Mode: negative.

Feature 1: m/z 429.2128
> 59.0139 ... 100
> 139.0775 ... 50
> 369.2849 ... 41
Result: Ion formula probably C21H33O9-. This scan alone may not settle the call. Estimated probability 0.74. The spectrum may be mixed. Eluted at 1023 s. CE 30.
Peaks:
59.0139 C2H3O2-

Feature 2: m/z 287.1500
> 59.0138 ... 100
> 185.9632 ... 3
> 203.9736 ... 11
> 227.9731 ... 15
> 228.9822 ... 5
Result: Ion formula probably C14H23O6-. Estimated probability 0.57. The spectrum may be mixed. Eluted at 1023 s. CE 30.
Peaks:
59.0138 C2H3O2-

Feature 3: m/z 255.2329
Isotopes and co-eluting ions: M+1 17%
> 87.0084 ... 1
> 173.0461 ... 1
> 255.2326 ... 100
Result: Ion formula probably C16H31O2-. This scan alone may not settle the call. Eluted at 1024 s. CE 30.

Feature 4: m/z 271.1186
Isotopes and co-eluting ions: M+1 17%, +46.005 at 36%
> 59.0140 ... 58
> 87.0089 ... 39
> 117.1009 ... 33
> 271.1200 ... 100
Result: Ion formula probably C13H19O6-. Estimated probability 0.84. Eluted at 1024 s. CE 30.
Peaks:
59.0140 C2H3O2-
87.0089 C3H3O3- (loss of C10H16O3)
271.1200 C13H19O6- (precursor)

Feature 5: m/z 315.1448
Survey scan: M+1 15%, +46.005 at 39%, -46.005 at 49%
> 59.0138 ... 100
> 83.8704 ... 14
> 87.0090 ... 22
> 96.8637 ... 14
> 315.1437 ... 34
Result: Ion formula probably C15H23O7-. This scan alone may not settle the call. Estimated probability 0.79. Eluted at 1024 s. CE 30.
Peaks:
59.0138 C2H3O2-
87.0090 C3H3O3-
315.1437 C15H23O7- (precursor)

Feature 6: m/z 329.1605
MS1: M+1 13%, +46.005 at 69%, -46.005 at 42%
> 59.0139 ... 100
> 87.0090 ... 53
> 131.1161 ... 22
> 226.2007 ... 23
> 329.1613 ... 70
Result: Ion formula probably C16H25O7-. Estimated probability 0.88. Eluted at 1024 s. CE 30.
Peaks:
59.0139 C2H3O2-
87.0090 C3H3O3-
329.1613 C16H25O7- (precursor)

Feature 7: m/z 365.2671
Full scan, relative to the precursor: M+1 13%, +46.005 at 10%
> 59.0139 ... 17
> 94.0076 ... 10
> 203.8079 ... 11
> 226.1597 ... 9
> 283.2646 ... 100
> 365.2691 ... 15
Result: Tentative formulas, best first: C20H36F3O2- (60% of fragment height). Eluted at 1024 s. CE 30.

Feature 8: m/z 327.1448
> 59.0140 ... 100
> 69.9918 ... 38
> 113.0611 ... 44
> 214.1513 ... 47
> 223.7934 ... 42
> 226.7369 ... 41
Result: Ion formula probably C16H23O7-. This scan alone may not settle the call. The spectrum may be mixed. Eluted at 1024 s. CE 30.

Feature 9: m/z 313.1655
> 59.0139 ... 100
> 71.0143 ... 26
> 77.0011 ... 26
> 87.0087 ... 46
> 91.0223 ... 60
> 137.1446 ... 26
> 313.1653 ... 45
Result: Ion formula probably C16H25O6-. This scan alone may not settle the call. Estimated probability 0.83. The spectrum may be mixed. Eluted at 1024 s. CE 30.
Peaks:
59.0139 C2H3O2-
71.0143 C3H3O2-
87.0087 C3H3O3-
313.1653 C16H25O6- (precursor)

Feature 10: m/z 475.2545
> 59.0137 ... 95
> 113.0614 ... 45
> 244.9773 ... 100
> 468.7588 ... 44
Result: Ion formula probably C23H39O10-. This scan alone may not settle the call. Much of the strong signal is not assigned to this ion. The spectrum may be mixed. Eluted at 1024 s. CE 30.

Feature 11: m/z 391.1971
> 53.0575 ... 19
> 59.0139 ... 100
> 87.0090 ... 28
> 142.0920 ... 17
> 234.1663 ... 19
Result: Ion formula probably C18H31O9-. Estimated probability 0.54. The spectrum may be mixed. Eluted at 1024 s. CE 30.
Peaks:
59.0139 C2H3O2-
87.0090 C3H3O3-

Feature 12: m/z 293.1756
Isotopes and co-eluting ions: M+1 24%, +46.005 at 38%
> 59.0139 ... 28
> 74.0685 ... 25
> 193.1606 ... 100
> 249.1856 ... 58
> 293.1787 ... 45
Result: Ion C17H25O4-, likely [M-H]- of C17H26O4; structure open. Estimated probability 0.89. Eluted at 1024 s. CE 30.
Peaks:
59.0139 C2H3O2-
193.1606 C13H21O- (loss of C4H4O3)
249.1856 C16H25O2- (loss of CO2)
293.1787 C17H25O4- (precursor)
Structure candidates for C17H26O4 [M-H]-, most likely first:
CC(C(=O)O)C(=O)OC1(C(C)C)C2CC3CC(C2)CC1C3, p=9%
CC(C(=O)O)C(=O)OC1(C(C)C)CC2CC1C1CCCC21, p=4%
CC(C(=O)O)C(=O)OC(C)(C)C1CC2CC1C1CCCC21, p=3%
none of these, p=84%

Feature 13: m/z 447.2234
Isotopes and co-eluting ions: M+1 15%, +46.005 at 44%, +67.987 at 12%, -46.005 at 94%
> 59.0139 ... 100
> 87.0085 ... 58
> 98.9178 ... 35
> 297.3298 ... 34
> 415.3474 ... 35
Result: Ion formula probably C21H35O10-. Estimated probability 0.84. Eluted at 1024 s. CE 30.
Peaks:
59.0139 C2H3O2-
87.0085 C3H3O3-

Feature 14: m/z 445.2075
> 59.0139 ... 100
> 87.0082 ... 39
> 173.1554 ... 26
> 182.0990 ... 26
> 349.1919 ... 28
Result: Ion formula probably C21H33O10-. Estimated probability 0.64. The spectrum may be mixed. Eluted at 1025 s. CE 30.
Peaks:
59.0139 C2H3O2-
87.0082 C3H3O3-
173.1554 C10H21O2-

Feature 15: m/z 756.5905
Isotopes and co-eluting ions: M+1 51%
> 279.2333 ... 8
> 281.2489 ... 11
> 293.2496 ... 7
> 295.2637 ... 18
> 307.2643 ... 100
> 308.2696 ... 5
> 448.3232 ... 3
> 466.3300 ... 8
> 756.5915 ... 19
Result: Tentatively the lipid PE O-38:2 (C43H84NO7P, [M-H]-). Estimated probability 0.57. Eluted at 1025 s. CE 30.
Peaks:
279.2333 C18H31O2-
281.2489 C18H33O2-
293.2496 C19H33O2-
295.2637 C19H35O2-
307.2643 C20H35O2-
466.3300 C23H49NO6P-
756.5915 C43H83NO7P- (precursor)

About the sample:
Species: Caenorhabditis elegans
Acquired on: Thermo Orbitrap ID-X Tribrid
Preparation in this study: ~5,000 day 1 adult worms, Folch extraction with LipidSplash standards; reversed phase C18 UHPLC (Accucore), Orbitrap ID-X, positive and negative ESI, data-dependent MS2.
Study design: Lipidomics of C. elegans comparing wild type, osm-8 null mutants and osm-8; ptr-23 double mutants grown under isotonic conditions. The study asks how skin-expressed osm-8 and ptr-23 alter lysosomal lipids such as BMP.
Material: whole worms (day 1 adults)
Genotype: osm-8(dr170) mutant
Medium: NGM plates with OP50, 51 mM NaCl
Method: negative mode lipidomics, C18
Time: day 1 adult
Dataset: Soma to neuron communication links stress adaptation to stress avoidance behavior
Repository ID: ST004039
